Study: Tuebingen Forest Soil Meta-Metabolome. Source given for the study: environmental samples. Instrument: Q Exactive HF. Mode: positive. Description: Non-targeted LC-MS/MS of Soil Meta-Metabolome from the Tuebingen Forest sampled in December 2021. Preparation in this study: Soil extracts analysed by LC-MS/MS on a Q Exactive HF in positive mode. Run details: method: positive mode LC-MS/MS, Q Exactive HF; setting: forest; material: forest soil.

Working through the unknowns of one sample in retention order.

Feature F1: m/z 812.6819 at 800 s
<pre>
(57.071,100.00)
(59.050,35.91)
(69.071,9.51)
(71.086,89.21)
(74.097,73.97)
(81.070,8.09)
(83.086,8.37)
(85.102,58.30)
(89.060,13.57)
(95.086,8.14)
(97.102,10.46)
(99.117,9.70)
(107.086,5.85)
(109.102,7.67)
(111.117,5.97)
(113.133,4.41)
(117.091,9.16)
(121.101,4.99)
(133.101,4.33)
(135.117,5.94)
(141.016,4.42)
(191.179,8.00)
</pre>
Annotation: Small ions: 117.091 C6H13O2+, 111.117 C8H15+, 109.102 C8H13+, 107.086 C8H11+, 99.117 C7H15+, 97.102 C7H13+, 95.086 C7H11+, 89.060 C4H9O2+, 85.102 C6H13+, 83.086 C6H11+.

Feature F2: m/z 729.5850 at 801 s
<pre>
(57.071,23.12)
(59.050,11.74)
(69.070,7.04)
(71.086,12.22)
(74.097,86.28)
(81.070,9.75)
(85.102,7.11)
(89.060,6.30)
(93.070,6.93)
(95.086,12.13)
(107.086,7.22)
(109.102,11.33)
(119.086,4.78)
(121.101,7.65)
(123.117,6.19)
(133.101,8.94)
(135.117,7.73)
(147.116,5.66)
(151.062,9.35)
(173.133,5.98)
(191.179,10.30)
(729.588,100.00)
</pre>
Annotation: Small ions: 151.062 C6H7N4O+, 119.086 C9H11+, 109.102 C8H13+, 107.086 C8H11+, 95.086 C7H11+, 93.070 C7H9+, 89.060 C4H9O2+, 85.102 C6H13+, 81.070 C6H9+.

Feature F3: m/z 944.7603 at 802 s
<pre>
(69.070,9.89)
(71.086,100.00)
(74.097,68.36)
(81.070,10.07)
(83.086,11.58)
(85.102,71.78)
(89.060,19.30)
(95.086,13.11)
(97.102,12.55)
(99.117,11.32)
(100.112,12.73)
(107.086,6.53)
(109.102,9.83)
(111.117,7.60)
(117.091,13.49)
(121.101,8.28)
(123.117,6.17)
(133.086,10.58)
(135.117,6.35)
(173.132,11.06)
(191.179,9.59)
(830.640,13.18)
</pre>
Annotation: Small ions: 117.091 C6H13O2+, 111.117 C8H15+, 109.102 C8H13+, 107.086 C8H11+, 100.112 C6H14N+, 99.117 C7H15+, 97.102 C7H13+, 95.086 C7H11+, 89.060 C4H9O2+, 85.102 C6H13+, 83.086 C6H11+, 74.097 C4H12N+, 69.070 C5H9+. Commonly read as 89.060 (polyethylene glycol unit), though other structures fit.

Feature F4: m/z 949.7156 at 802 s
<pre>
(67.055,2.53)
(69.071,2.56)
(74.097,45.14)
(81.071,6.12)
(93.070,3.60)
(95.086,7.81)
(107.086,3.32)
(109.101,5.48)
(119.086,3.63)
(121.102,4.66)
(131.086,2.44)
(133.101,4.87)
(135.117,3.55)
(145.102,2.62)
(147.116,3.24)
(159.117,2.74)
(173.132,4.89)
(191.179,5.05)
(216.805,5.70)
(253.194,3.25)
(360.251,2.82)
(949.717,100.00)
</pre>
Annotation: Small ions: 119.086 C9H11+, 109.101 C8H13+, 107.086 C8H11+, 95.086 C7H11+, 93.070 C7H9+.

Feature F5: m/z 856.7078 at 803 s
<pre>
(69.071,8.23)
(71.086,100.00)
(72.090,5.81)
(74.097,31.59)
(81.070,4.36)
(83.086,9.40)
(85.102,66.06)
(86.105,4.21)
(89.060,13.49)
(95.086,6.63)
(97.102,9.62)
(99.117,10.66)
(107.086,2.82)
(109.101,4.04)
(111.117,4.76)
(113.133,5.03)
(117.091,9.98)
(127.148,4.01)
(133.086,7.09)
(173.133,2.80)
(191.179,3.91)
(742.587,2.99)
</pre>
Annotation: Small ions: 117.091 C6H13O2+, 113.133 C8H17+, 99.117 C7H15+, 97.102 C7H13+, 95.086 C7H11+, 89.060 C4H9O2+, 85.102 C6H13+, 83.086 C6H11+.

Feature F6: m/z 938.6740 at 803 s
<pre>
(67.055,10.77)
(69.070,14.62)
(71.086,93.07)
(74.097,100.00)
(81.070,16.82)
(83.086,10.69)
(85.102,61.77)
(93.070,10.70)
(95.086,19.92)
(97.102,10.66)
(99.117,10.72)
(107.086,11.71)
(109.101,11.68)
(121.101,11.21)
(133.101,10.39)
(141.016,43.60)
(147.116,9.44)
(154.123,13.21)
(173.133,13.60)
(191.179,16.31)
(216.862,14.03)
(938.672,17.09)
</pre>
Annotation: Small ions: 154.123 C9H16NO+, 109.101 C8H13+, 107.086 C8H11+, 99.117 C7H15+, 97.102 C7H13+, 95.086 C7H11+, 93.070 C7H9+, 85.102 C6H13+, 83.086 C6H11+, 67.055 C5H7+.

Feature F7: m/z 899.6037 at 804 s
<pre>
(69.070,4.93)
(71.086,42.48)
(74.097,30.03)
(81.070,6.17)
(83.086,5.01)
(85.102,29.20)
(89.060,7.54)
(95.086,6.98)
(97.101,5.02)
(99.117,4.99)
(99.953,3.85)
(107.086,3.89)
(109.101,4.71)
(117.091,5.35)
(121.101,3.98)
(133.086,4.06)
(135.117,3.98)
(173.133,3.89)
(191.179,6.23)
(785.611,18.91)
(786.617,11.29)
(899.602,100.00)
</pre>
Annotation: Small ions: 117.091 C6H13O2+, 109.101 C8H13+, 107.086 C8H11+, 99.117 C7H15+, 97.101 C7H13+, 95.086 C7H11+, 89.060 C4H9O2+, 85.102 C6H13+, 83.086 C6H11+, 81.070 C6H9+, 74.097 C4H12N+, 69.070 C5H9+. Commonly read as 89.060 (polyethylene glycol unit), though other structures fit.

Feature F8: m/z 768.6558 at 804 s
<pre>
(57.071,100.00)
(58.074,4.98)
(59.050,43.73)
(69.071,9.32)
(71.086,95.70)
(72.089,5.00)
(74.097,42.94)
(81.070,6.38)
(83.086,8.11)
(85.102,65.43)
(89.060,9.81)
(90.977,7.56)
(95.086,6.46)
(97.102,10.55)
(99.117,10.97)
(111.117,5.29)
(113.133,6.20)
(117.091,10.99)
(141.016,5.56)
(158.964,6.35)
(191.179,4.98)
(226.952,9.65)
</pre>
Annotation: Small ions: 117.091 C6H13O2+, 113.133 C8H17+, 111.117 C8H15+, 99.117 C7H15+, 97.102 C7H13+, 95.086 C7H11+, 89.060 C4H9O2+, 85.102 C6H13+, 83.086 C6H11+, 81.070 C6H9+.

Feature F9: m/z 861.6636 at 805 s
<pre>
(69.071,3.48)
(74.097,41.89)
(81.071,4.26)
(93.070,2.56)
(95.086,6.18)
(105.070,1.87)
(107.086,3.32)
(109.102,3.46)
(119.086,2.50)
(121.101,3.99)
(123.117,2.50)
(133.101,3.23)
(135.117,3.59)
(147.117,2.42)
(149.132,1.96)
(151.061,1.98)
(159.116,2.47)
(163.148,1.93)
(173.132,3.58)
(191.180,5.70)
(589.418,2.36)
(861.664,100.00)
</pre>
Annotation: Small ions: 119.086 C9H11+, 109.102 C8H13+, 107.086 C8H11+, 95.086 C7H11+, 93.070 C7H9+.

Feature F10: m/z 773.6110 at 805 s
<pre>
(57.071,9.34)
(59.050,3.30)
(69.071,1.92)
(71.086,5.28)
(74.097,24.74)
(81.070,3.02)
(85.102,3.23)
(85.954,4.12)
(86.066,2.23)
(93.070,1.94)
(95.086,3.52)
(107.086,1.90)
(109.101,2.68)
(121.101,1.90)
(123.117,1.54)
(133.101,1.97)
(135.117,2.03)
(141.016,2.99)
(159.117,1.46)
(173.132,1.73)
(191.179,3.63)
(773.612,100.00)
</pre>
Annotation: Small ions: 109.101 C8H13+, 107.086 C8H11+, 95.086 C7H11+, 93.070 C7H9+, 85.102 C6H13+, 81.070 C6H9+.

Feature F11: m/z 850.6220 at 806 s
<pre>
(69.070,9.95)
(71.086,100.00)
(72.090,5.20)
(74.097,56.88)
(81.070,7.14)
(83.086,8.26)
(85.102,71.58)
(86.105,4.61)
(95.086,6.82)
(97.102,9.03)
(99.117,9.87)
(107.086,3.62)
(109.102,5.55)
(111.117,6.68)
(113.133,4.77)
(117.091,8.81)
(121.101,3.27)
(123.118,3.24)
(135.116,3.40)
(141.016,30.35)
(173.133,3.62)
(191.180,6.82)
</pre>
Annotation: Small ions: 117.091 C6H13O2+, 111.117 C8H15+, 109.102 C8H13+, 99.117 C7H15+, 97.102 C7H13+, 95.086 C7H11+, 85.102 C6H13+, 83.086 C6H11+.

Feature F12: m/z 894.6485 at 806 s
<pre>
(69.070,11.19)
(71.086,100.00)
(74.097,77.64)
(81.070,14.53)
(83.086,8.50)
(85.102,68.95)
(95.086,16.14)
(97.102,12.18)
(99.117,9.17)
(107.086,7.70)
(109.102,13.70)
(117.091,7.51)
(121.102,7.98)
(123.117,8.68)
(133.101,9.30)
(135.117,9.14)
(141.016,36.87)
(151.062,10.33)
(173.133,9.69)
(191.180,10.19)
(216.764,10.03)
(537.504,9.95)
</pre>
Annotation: Small ions: 151.062 C6H7N4O+, 117.091 C6H13O2+, 109.102 C8H13+, 107.086 C8H11+, 99.117 C7H15+, 97.102 C7H13+, 95.086 C7H11+, 85.102 C6H13+.

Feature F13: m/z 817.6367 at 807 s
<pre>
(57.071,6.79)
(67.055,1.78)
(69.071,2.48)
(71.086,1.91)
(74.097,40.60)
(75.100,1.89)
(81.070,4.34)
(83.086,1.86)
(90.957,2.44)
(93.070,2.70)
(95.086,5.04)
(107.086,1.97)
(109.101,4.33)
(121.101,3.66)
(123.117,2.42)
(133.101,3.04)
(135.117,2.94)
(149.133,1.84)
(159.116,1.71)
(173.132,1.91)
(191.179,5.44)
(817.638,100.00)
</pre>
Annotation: Small ions: 109.101 C8H13+, 95.086 C7H11+, 81.070 C6H9+.

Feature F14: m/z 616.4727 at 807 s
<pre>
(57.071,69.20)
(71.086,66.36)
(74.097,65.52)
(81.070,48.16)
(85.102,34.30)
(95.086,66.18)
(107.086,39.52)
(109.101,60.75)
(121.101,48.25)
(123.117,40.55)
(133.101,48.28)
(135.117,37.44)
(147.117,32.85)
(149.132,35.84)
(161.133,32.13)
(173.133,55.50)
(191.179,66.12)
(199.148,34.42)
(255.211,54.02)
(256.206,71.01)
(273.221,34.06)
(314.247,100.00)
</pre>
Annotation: Small ions: 109.101 C8H13+, 107.086 C8H11+, 95.086 C7H11+, 81.070 C6H9+.

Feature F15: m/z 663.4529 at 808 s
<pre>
(57.071,29.64) C4H9+
(59.050,4.98) C3H7O+
(71.086,4.86) C5H11+
(74.097,100.00)
(75.100,4.69)
(81.070,5.48) C6H9+
(95.086,6.70) C7H11+
(109.101,6.09) C8H13+
(123.117,4.05)
(191.179,9.04) C14H23+
(289.099,5.66) C16H18O3P+
(345.161,8.83) C20H26O3P+
(383.140,7.09) C22H24O4P+
(439.203,14.72) C26H32O4P+
(440.205,4.21)
(495.266,27.73) C30H40O4P+
(496.269,10.13)
(551.328,39.09) C34H48O4P+
(552.333,14.95)
(607.390,17.87) C38H56O4P+ loss of C4H8
(608.396,8.62)
(663.452,10.35) C42H64O4P+ (precursor)
</pre>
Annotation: Ion C42H64O4P+, likely [M+H]+ of C42H63O4P; structure open.
